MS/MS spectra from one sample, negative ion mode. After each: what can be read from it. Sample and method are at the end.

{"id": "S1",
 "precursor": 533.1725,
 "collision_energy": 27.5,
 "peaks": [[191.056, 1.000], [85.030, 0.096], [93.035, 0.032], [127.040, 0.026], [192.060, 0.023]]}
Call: Tentative composition C19H33O17-. Confidence 0.82.
Fragment ions: 191.056: C7H11O6-; 85.030: C4H5O2-

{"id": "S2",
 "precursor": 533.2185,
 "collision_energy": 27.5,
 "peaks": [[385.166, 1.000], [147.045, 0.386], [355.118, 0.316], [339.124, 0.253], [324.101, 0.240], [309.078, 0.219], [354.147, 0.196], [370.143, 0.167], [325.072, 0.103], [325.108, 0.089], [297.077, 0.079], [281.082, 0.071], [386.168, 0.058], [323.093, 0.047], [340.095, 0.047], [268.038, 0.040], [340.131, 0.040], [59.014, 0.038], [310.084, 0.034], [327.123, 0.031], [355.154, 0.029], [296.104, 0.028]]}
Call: Tentative composition C31H33O8-. Confidence 0.84.
Fragment ions: 385.166: C22H25O6-; 370.143: C21H22O6-•; 355.118: C20H19O6-; 354.147: C21H22O5-•; 339.124: C20H19O5-; 325.108: C19H17O5-; 325.072: C18H13O6-; 324.101: C19H16O5-•; 323.093: C19H15O5-; 309.078: C18H13O5-; 297.077: C17H13O5-; 281.082: C17H13O4-; 147.045: C9H7O2-

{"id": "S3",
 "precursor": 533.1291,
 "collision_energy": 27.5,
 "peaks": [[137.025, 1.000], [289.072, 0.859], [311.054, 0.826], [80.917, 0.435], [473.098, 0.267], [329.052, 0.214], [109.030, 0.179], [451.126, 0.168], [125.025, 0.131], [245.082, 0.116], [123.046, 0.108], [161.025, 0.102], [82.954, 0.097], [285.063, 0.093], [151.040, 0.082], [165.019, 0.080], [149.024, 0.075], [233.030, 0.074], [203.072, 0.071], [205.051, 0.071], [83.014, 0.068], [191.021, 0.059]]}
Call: Small ions: 151.040 C8H7O3-, 149.024 C8H5O3-, 125.025 C6H5O3-, 123.046 C7H7O2-, 109.030 C6H5O2-, 83.014 C4H3O2-. Formula: undetermined. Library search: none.

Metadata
Organism listed for the study: Schisandra chinensis
Mass spectrometer: Q Exactive
Study: Reference metabolome of Schisandra chinensis, several tissues, redundant spectra removed
